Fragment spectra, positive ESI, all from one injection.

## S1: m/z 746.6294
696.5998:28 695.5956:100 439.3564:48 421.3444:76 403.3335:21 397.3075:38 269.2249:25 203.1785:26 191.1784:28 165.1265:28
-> Ion C46H84NO6+, likely [M+NH4]+ of C46H80O6; structure open. tR 1130 s.

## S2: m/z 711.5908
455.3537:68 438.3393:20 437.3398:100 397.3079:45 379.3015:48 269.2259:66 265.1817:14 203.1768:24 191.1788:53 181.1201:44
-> Ion formula probably C46H79O5+. tR 1131 s.

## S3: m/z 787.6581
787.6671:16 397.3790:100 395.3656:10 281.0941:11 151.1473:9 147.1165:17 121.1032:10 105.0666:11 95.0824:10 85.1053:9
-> Ion formula probably C48H87N2O6+. This ion alone may not settle the call. (p = 0.55). tR 1132 s.
Fragment ions: 397.3790 = C29H49+; 395.3656 = C29H47+; 151.1473 = C11H19+; 147.1165 = C11H15+

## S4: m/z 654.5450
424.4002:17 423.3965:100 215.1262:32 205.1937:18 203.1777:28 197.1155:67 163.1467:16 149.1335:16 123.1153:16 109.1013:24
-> Ion C42H72NO4+, likely [M+NH4]+ of C42H68O4; structure open. (p = 0.85). tR 1133 s.
Fragment ions: 423.3965 = C31H51+; 215.1262 = C11H19O4+; 205.1937 = C15H25+; 203.1777 = C15H23+; 197.1155 = C11H17O3+; 163.1467 = C12H19+; 123.1153 = C9H15+; 109.1013 = C8H13+

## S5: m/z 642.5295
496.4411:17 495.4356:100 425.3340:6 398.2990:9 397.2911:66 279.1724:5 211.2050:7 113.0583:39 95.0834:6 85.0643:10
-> Ion formula probably C37H72NO7+. tR 1135 s.
Fragment ions: 495.4356 = C31H59O4+; 397.2911 = C23H41O5+; 279.1724 = C20H23O+; 211.2050 = C14H27O+; 113.0583 = C6H9O2+; 85.0643 = C5H9O+

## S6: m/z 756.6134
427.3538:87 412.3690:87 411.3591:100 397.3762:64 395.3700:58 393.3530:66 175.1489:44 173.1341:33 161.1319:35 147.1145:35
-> Unknown. tR 1135 s.

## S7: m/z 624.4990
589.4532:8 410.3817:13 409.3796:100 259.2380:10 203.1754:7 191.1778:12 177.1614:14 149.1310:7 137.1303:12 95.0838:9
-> By mass alone: 149.1310 C11H17+. tR 1136 s.

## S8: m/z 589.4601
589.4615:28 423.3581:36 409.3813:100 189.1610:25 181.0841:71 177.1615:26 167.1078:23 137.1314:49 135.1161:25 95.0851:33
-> Ion formula probably C40H61O3+. (p = 0.81). tR 1136 s.
Fragment ions: 589.4615 = C40H61O3+ (precursor); 423.3581 = C30H47O+; 409.3813 = C30H49+; 181.0841 = C10H13O3+; 137.1314 = C10H17+; 135.1161 = C10H15+; 95.0851 = C7H11+

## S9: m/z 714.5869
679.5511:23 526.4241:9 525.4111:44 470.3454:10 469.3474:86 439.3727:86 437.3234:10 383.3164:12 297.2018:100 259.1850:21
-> Ion C41H80NO8+, likely [M+NH4]+ of C41H76O8; structure open. Much of the strong signal is not assigned to this ion. tR 1137 s.

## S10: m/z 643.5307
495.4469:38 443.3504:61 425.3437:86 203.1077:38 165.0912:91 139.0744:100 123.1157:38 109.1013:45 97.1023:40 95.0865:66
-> By mass alone: 123.1157 C9H15+. tR 1140 s.

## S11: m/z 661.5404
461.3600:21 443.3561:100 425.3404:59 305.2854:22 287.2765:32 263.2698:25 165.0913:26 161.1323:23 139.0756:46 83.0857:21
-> Not annotated. tR 1141 s.

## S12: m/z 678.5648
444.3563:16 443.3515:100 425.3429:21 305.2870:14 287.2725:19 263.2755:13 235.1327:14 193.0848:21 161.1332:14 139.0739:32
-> No confident match or formula. tR 1142 s.

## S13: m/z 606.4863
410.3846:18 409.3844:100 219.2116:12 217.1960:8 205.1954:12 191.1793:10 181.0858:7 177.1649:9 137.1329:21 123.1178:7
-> Ion formula probably C38H65NNaO3+. This ion alone may not settle the call. tR 1142 s.

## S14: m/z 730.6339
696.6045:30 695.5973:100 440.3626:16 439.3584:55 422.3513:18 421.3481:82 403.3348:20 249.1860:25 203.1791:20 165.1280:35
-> Ion C46H84NO5+, likely [M+NH4]+ of C46H80O5; structure open. tR 1143 s.

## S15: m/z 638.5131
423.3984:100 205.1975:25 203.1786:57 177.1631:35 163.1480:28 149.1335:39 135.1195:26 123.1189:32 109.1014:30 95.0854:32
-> By mass alone: 95.0854 C7H11+. tR 1146 s.

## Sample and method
Sample origin: Euphorbia acanthothamnos
Mass spectrometer: maXis
This injection: setting: botanical garden greenhouse; material: whole plant, pooled specimens; extract: ethyl acetate then acetonitrile; method: LC-MS/MS reverse phase C18, ESI positive, qTOF maXis II
Project: Metabolomic profiles of 43 Euphorbia species
